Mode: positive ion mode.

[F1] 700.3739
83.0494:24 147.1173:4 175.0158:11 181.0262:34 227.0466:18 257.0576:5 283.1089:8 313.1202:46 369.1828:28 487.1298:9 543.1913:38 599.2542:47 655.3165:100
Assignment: Mass differences fit C2H7N to 655.3165. Fragments with one fitting formula: 83.0494 C5H7O+. Retention time: 629 s.

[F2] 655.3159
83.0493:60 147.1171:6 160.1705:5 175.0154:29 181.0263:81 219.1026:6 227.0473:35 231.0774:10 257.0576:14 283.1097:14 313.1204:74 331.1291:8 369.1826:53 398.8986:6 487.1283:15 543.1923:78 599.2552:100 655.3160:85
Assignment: Mass differences fit C4H8 to 599.2552. Tentative composition C33H53O9P2+. This ion alone may not settle the call. (p = 0.65). Retention time: 629 s.

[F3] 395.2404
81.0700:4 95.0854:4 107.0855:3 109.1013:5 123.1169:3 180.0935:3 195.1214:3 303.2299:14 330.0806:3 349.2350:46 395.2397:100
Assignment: Mass differences fit CH2O2 to 349.2350. C20H36NaO6+; most likely C20H36O6 as [M+Na]+. No structure assigned. This ion alone may not settle the call. (p = 0.89). Retention time: 632 s.

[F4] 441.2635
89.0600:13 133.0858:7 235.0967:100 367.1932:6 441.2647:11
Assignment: Tentative composition C27H37O5+. (p = 0.86). Retention time: 634 s.

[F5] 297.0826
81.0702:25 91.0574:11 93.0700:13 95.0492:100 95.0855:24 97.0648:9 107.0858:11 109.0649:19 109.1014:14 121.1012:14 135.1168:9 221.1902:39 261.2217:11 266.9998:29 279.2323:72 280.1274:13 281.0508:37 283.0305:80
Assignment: Fragments with one fitting formula: 95.0855 C7H11+, 95.0492 C6H7O+, 81.0702 C6H9+. Retention time: 636 s.

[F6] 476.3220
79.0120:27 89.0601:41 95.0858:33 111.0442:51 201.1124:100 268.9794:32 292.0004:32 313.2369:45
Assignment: [M+NH4]+ of C24H42O8; a weak lead is 6-[12-(5-carboxypentanoyloxy)dodecoxy]-6-oxohexanoic acid, O=C(O)CCCCC(=O)OCCCCCCCCCCCCOC(=O)CCCCC(=O)O or something close to it. A better scan would help confirm this. (p = 0.51). Retention time: 638 s.

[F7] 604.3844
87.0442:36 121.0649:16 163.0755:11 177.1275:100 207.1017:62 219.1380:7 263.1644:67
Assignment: [M+NH4]+ of C34H50O8, probably Cc1cc(CCC(=O)OCCOCCOCCOC(=O)CCc2cc(C)c(O)c(C(C)(C)C)c2)cc(C(C)(C)C)c1O. (p = 0.85). Retention time: 643 s.
Ranked candidates for C34H50O8 [M+NH4]+: Cc1cc(CCC(=O)OCCOCCOCCOC(=O)CCc2cc(C)c(O)c(C(C)(C)C)c2)cc(C(C)(C)C)c1O (0.85); none of these (0.15)

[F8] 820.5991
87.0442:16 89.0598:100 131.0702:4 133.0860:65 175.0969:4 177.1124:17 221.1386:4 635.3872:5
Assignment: C40H86NO15+; most likely C40H82O15 as [M+NH4]+. No structure assigned. Class: Organooxygen compounds. A better scan would help confirm this. (p = 0.84). Retention time: 647 s.
Ranked candidates for C40H82O15 [M+NH4]+: CCCCCCCCCCCCOCCOCCOCCOCCOCCOCCOCCOCCOCCOCCOCCOCCOCCOCCO (0.44); none of these (0.56)

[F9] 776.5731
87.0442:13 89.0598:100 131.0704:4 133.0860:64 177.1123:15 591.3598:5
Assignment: Tentative composition C38H82NO14+. (p = 0.50). Retention time: 647 s.
Ranked candidates for C38H78O14 [M+NH4]+: CCCCCCCCCCCCOCCOCCOCCOCCOCCOCCOCCOCCOCCOCCOCCOCCOCCO (0.42); none of these (0.58)

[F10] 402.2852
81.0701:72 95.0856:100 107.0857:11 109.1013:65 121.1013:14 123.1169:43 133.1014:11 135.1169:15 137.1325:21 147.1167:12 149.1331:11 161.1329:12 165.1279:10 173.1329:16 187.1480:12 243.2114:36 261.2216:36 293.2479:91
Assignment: C21H40NO6+; most likely C21H36O6 as [M+NH4]+. No structure assigned. Class: Fatty Acyls. (p = 0.84). Retention time: 650 s.

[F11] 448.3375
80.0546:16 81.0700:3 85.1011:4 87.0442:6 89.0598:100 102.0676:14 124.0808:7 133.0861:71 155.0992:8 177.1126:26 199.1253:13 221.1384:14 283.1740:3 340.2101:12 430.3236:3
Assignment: Fragments with one fitting formula: 133.0861 C6H13O3+, 89.0598 C4H9O2+, 87.0442 C4H7O2+. Possible markers: 133.0861 (polyethylene glycol unit), 89.0598 (polyethylene glycol unit). Retention time: 661 s.

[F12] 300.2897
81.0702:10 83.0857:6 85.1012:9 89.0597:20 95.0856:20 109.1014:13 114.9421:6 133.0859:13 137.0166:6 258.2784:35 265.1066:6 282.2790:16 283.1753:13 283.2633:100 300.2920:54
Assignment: Mass differences fit NH3 to 283.2633, H2O to 282.2790, C2H2O to 258.2784. Fragments with one fitting formula: 95.0856 C7H11+, 89.0597 C4H9O2+, 81.0702 C6H9+. Possible markers: 89.0597 (polyethylene glycol unit). Retention time: 663 s.

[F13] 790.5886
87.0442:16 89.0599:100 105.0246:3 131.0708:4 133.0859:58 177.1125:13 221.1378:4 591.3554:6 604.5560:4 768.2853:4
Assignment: C39H84NO14+; most likely C39H80O14 as [M+NH4]+. No structure assigned. Class: Organooxygen compounds. (p = 0.76). Retention time: 664 s.
Ranked candidates for C39H80O14 [M+NH4]+: CCCCCCCCCCCCCOCCOCCOCCOCCOCCOCCOCCOCCOCCOCCOCCOCCOCCO (0.30); CCCCCCCCCCCC(C)OCCOCCOCCOCCOCCOCCOCCOCCOCCOCCOCCOCCOCCO (in silico) (0.04); CC(C)CCCCCCCCCCOCCOCCOCCOCCOCCOCCOCCOCCOCCOCCOCCOCCOCCO (0.04); none of these (0.62)

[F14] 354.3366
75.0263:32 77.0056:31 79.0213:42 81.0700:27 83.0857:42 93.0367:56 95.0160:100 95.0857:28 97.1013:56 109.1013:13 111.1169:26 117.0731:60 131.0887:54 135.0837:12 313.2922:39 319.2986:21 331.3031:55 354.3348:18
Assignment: Tentative composition C22H44NO2+. Much of the strong signal is not assigned to this ion. Retention time: 674 s.

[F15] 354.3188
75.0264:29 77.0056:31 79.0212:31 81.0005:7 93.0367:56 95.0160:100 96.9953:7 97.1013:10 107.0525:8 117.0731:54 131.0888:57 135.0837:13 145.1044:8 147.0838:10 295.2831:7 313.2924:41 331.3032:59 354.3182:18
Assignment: Fragments with one fitting formula: 97.1013 C7H13+. Retention time: 694 s.

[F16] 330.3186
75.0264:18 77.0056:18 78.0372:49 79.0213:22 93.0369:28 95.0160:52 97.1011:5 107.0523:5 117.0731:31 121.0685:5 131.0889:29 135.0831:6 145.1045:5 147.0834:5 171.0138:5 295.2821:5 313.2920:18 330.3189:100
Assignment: Mass differences fit NH3 to 313.2920. Fragments with one fitting formula: 97.1011 C7H13+. Retention time: 730 s.

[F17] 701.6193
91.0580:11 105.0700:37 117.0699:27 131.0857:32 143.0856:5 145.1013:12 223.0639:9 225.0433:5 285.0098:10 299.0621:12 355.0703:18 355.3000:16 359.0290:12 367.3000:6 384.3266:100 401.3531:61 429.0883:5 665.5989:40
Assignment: Mass differences fit 2 H2O to 665.5989. [M+H]+ of C44H80N2O4; a weak lead is CCCCCCC(O)CCCCCCCCCCC(=O)NCc1cccc(CNC(=O)CCCCCCCCCCC(O)CCCCCC)c1 or something close to it. (p = 0.51). Retention time: 731 s.
Ranked candidates for C44H80N2O4 [M+H]+: CCCCCCC(O)CCCCCCCCCCC(=O)NCc1cccc(CNC(=O)CCCCCCCCCCC(O)CCCCCC)c1 (0.51); none of these (0.49)

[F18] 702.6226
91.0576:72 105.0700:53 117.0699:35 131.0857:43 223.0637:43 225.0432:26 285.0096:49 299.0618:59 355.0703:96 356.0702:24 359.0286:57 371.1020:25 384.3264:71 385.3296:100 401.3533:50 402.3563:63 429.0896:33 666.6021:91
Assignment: Mass differences fit 2 H2O to 666.6021. Fragments with one fitting formula: 131.0857 C10H11+, 117.0699 C9H9+, 105.0700 C8H9+. Retention time: 731 s.

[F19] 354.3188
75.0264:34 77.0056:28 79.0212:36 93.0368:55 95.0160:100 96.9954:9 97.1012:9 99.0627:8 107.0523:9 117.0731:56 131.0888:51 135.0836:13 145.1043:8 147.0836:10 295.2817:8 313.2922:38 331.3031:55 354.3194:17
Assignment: Fragments with one fitting formula: 97.1012 C7H13+. Retention time: 733 s.

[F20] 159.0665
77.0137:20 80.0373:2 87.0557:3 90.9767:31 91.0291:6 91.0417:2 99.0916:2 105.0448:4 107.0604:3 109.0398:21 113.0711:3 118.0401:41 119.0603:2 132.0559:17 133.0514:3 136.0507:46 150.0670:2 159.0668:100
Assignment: Mass differences fit HCN to 132.0559. The ion is C8H7N4+. Retention time: 746 s.

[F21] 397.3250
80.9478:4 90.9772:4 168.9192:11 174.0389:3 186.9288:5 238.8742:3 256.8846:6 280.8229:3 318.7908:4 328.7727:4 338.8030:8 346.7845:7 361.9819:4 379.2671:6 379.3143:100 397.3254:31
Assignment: Mass differences fit H2O to 379.3143. Ranked ion formulas (unconfirmed): C23H45N2OS+, score 0.08. Retention time: 787 s.

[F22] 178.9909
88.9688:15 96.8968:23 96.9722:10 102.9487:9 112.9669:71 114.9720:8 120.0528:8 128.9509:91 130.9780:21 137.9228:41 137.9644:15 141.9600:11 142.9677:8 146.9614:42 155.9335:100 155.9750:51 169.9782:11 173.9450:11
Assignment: Likely inorganic or metal-containing ion. (p = 0.65). Retention time: 787 s.

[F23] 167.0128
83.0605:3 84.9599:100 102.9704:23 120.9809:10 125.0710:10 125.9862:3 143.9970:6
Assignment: Likely inorganic or metal-containing ion. (p = 0.80). Retention time: 898 s.

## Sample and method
MS platform: Q Exactive
This injection: blank injection
Study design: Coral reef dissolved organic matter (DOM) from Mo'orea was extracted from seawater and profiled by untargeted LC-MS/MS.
Run details: method: Q Exactive LC-MS/MS, PPL extract
Data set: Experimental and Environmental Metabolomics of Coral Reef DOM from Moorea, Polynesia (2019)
